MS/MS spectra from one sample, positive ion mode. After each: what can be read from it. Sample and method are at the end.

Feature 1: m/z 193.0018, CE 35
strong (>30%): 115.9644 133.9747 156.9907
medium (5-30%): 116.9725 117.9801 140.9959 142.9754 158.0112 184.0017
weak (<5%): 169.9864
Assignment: Likely inorganic or metal-containing ion. (p = 0.80). RT 1.0 min.

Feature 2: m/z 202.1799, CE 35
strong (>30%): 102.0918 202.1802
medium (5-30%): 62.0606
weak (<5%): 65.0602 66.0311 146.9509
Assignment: Likely 4-Hydroxy-1-(2-hydroxyethyl)-2,2,6,6-tetramethylpiperidine, CC1(C)CC(O)CC(C)(C)N1CCO (C11H23NO2, [M+H]+). (p = 0.73). RT 1.0 min.
Chance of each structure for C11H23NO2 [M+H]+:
  4-Hydroxy-1-(2-hydroxyethyl)-2,2,6,6-tetramethylpiperidine, CC1(C)CC(O)CC(C)(C)N1CCO 0.73
  not listed 0.27
Peak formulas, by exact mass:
  62.0606 = C2H8NO+ (C9H16O lost)
  102.0918 = C5H12NO+ (C6H12O lost)
  202.1802 = C11H24NO2+ (precursor)

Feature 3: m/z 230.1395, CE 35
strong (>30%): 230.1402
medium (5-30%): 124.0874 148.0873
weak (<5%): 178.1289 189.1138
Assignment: Tentative composition C12H16N5+. Another ion of the same compound would help confirm this. (p = 0.62). RT 0.9 min.
Peak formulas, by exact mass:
  124.0874 = C6H10N3+ (C6H6N2 lost)
  148.0873 = C8H10N3+ (C4H6N2 lost)
  189.1138 = C10H13N4+ (C2H3N lost)
  230.1402 = C12H16N5+ (precursor)

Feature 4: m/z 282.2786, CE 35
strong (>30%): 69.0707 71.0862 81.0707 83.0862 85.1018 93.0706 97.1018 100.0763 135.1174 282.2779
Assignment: The ion is C18H36NO+. (p = 1.00). RT 1.0 min.
Peak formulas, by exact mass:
  69.0707 = C5H9+
  71.0862 = C5H11+
  81.0707 = C6H9+
  83.0862 = C6H11+ (C12H25NO lost)
  85.1018 = C6H13+ (C12H23NO lost)
  93.0706 = C7H9+ (C11H27NO lost)
  97.1018 = C7H13+ (C11H23NO lost)
  100.0763 = C5H10NO+ (C13H26 lost)
  135.1174 = C10H15+ (C8H21NO lost)
  282.2779 = C18H36NO+ (precursor)

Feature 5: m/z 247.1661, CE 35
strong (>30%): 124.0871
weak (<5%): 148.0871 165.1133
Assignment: Tentative composition C12H19N6+. A better scan would help confirm this. (p = 0.73). RT 1.0 min.
Peak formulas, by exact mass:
  124.0871 = C6H10N3+ (C6H9N3 lost)
  148.0871 = C8H10N3+ (C4H9N3 lost)

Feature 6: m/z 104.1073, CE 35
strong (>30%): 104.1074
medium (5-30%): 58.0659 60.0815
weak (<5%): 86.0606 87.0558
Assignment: Tentatively Choline, C[N+](C)(C)CCO or a related isomer (C5H14NO, [M]+). Class: Organonitrogen compounds. (p = 0.60) The spectrum may be mixed. RT 0.9 min.
Chance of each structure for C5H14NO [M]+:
  Choline, C[N+](C)(C)CCO 0.45
  not listed 0.55
Peak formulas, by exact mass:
  58.0659 = C3H8N+ (C2H6O lost)
  60.0815 = C3H10N+ (C2H4O lost)
  104.1074 = C5H14NO+ (precursor)

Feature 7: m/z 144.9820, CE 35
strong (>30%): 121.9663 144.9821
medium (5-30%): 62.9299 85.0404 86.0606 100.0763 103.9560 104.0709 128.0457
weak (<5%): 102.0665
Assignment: No formula scored well. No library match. RT 0.9 min.

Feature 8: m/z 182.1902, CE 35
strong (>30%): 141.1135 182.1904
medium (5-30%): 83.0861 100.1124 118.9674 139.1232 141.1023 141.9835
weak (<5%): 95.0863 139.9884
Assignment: Tentative composition C12H24N+. RT 1.0 min.
